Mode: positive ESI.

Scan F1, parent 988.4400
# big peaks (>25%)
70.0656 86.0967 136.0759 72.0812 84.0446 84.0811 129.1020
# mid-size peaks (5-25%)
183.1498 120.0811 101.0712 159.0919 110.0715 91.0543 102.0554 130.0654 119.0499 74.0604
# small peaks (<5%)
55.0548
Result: Fragments with one fitting formula: 159.0919 C10H11N2+, 136.0759 C8H10NO+, 130.0654 C9H8N+, 120.0811 C8H10N+, 110.0715 C5H8N3+, 102.0554 C4H8NO2+, 101.0712 C4H9N2O+, 91.0543 C7H7+, 86.0967 C5H12N+, 84.0811 C5H10N+, 84.0446 C4H6NO+, 74.0604 C3H8NO+, 72.0812 C4H10N+, 70.0656 C4H8N+. Elutes at 255 s.

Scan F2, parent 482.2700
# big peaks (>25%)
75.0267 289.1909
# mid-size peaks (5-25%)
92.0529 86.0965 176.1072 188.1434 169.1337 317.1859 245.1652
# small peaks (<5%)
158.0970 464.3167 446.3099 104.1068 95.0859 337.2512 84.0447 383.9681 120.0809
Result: Fragments with one fitting formula: 169.1337 C9H17N2O+, 86.0965 C5H12N+. Elutes at 286 s.

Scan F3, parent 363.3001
# big peaks (>25%)
72.0811 [C4H10N+] 363.3010 [C22H39N2O2+ precursor] 346.2762 70.0655 [C4H8N+] 257.1912
# mid-size peaks (5-25%)
133.1017 [C10H13+] 119.0862 [C9H11+] 229.1951 [C17H25+] 93.0697 [C7H9+] 131.0862 [C10H11+] 105.0702 [C8H9+] 91.0545 [C7H7+] 55.0549 [C4H7+] 136.1118 [C9H14N+] 67.0546 [C5H7+] 154.1228 [C9H16NO+] 109.1013 [C8H13+]
Result: Ion formula probably C22H39N2O2+. Elutes at 281 s.

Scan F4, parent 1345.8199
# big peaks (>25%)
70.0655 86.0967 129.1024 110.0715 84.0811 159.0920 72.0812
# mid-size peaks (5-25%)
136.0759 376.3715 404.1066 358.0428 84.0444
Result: Fragments with one fitting formula: 159.0920 C10H11N2+, 136.0759 C8H10NO+, 110.0715 C5H8N3+, 86.0967 C5H12N+, 84.0811 C5H10N+, 84.0444 C4H6NO+, 72.0812 C4H10N+, 70.0655 C4H8N+. Elutes at 275 s.

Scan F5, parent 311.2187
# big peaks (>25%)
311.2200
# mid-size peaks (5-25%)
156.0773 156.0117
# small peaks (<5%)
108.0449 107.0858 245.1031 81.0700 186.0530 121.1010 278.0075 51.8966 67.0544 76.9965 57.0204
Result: Fragments with one fitting formula: 156.0773 C6H10N3O2+, 108.0449 C6H6NO+, 107.0858 C8H11+, 81.0700 C6H9+, 67.0544 C5H7+. Elutes at 268 s.

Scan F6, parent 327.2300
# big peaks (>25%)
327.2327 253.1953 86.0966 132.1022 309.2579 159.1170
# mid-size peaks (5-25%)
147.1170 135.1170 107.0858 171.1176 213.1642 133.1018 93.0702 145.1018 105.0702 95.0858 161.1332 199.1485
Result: Fragments with one fitting formula: 161.1332 C12H17+, 159.1170 C12H15+, 147.1170 C11H15+, 145.1018 C11H13+, 135.1170 C10H15+, 133.1018 C10H13+, 132.1022 C6H14NO2+, 107.0858 C8H11+, 105.0702 C8H9+, 95.0858 C7H11+, 93.0702 C7H9+, 86.0966 C5H12N+. Elutes at 266 s.

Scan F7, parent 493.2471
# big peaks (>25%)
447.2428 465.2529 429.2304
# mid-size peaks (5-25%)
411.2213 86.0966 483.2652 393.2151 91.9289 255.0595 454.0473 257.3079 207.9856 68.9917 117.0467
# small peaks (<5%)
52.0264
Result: Mass differences fit CO to 465.2529, CH2O2 to 447.2428, CH2O2 + H2O to 429.2304. Fragments with one fitting formula: 86.0966 C5H12N+. Elutes at 268 s.

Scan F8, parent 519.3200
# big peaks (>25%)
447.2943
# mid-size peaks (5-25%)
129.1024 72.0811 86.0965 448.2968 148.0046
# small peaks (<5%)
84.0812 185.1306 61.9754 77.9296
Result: Fragments with one fitting formula: 86.0965 C5H12N+, 72.0811 C4H10N+. Elutes at 274 s.

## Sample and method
Species: Mus musculus
Acquired on: Q Exactive
Preparation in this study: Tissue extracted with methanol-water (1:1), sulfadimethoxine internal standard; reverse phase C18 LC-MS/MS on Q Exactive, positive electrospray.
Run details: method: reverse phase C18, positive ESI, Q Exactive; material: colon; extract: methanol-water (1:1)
Dataset: ABX 3D Mouse Plates 1-16
MassIVE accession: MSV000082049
